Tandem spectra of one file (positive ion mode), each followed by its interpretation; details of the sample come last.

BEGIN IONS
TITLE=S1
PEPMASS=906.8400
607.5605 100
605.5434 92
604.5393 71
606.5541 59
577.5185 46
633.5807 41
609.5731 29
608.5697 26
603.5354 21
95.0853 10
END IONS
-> Tentative composition C57H110NO6+. The selected precursor is its M+2 isotope peak. Retention time: 28.7 min.

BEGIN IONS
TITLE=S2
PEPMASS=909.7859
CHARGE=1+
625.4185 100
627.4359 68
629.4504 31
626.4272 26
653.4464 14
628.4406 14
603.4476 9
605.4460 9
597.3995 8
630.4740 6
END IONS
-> Composition C57H106NaO6+; not identified further. A better scan would help confirm this. Much of the strong signal is not assigned to this ion. Retention time: 28.8 min.

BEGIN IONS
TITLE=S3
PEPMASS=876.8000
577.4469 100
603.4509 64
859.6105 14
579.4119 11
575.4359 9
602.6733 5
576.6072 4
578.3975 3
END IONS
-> Tentative composition C55H106NO6+. A better scan would help confirm this. Much of the strong signal is not assigned to this ion. Retention time: 28.8 min.

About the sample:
Species: Homo sapiens
Mass spectrometer: LTQ Velos ETD
Method: LC-MS/MS lipidomics positive mode
Material: blood plasma
Clinical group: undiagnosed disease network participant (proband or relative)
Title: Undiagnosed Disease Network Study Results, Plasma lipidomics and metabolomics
